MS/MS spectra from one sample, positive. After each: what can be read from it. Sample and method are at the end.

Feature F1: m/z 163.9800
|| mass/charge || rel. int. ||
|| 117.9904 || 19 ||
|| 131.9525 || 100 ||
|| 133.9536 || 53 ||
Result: Likely inorganic or metal-containing ion. This scan alone may not settle the call. RT = 1059 s

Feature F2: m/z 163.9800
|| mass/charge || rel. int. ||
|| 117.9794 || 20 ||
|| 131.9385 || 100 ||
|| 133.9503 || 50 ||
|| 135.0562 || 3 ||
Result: Likely inorganic or metal-containing ion. This scan alone may not settle the call. RT = 1045 s

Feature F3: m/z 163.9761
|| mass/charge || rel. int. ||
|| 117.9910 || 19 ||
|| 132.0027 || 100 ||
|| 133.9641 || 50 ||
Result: Likely inorganic or metal-containing ion. This scan alone may not settle the call. RT = 1060 s

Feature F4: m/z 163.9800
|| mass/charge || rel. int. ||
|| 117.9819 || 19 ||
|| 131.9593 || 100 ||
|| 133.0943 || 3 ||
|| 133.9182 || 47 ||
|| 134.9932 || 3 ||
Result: Likely inorganic or metal-containing ion. RT = 1041 s

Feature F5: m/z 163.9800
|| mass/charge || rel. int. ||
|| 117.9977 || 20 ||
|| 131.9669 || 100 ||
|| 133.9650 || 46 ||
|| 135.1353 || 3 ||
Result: Likely inorganic or metal-containing ion. This scan alone may not settle the call. RT = 1042 s

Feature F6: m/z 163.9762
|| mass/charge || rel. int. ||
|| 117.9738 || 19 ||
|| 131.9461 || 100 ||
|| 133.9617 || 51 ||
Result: Likely inorganic or metal-containing ion. This scan alone may not settle the call. RT = 1040 s

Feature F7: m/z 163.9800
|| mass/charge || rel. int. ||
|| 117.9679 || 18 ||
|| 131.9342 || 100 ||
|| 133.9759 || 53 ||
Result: Likely inorganic or metal-containing ion. This scan alone may not settle the call. RT = 1055 s

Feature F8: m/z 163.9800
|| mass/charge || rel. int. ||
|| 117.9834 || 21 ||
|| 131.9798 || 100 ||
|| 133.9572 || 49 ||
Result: Likely inorganic or metal-containing ion. RT = 1044 s

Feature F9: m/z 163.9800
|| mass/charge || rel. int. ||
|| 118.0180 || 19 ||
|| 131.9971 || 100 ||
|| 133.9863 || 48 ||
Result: Likely inorganic or metal-containing ion. This scan alone may not settle the call. RT = 1046 s

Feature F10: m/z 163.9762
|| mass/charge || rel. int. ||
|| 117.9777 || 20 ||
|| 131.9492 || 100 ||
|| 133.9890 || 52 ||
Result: Likely inorganic or metal-containing ion. This scan alone may not settle the call. RT = 1056 s

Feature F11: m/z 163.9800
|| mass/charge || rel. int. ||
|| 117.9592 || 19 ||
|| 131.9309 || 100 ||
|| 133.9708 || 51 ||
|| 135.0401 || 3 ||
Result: Likely inorganic or metal-containing ion. RT = 1053 s

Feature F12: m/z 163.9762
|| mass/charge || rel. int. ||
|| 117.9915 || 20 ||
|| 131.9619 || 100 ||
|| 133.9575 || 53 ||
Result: Likely inorganic or metal-containing ion. This scan alone may not settle the call. RT = 1062 s

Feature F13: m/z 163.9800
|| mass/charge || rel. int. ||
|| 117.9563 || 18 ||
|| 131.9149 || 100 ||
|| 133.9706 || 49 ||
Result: Likely inorganic or metal-containing ion. RT = 1051 s

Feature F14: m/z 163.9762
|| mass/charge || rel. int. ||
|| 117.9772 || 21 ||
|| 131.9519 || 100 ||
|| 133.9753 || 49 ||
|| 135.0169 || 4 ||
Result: Likely inorganic or metal-containing ion. This scan alone may not settle the call. RT = 1048 s

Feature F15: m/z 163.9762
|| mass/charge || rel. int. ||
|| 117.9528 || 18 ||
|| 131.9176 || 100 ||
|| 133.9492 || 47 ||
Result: Likely inorganic or metal-containing ion. This scan alone may not settle the call. RT = 1057 s

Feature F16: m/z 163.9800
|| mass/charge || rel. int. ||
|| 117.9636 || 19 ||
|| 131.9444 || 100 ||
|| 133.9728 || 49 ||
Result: Likely inorganic or metal-containing ion. This scan alone may not settle the call. RT = 1043 s

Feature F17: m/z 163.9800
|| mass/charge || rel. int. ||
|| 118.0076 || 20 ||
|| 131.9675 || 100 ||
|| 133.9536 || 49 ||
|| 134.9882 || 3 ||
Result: Likely inorganic or metal-containing ion. RT = 1049 s

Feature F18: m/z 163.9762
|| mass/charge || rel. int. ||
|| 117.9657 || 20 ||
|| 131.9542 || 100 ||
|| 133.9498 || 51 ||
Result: Likely inorganic or metal-containing ion. This scan alone may not settle the call. RT = 1052 s

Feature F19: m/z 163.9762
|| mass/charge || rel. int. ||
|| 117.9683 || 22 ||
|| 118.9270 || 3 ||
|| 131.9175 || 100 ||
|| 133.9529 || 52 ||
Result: Likely inorganic or metal-containing ion. This scan alone may not settle the call. RT = 1047 s

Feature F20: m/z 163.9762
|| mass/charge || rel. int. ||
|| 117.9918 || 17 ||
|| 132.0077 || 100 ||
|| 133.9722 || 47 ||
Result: Likely inorganic or metal-containing ion. This scan alone may not settle the call. RT = 1054 s

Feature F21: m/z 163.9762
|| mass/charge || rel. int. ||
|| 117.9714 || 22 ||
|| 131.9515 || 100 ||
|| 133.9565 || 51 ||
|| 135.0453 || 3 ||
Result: Likely inorganic or metal-containing ion. RT = 1061 s

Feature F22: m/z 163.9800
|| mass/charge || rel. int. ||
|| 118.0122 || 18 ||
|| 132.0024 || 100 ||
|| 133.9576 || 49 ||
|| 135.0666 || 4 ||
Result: Likely inorganic or metal-containing ion. This scan alone may not settle the call. RT = 1058 s

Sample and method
Source: Homo sapiens
Acquired on: LTQ Orbitrap Velos (Thermo Scientific)
Study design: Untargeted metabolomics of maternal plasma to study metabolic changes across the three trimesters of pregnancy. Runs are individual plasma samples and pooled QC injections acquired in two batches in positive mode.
Material: maternal plasma
Title: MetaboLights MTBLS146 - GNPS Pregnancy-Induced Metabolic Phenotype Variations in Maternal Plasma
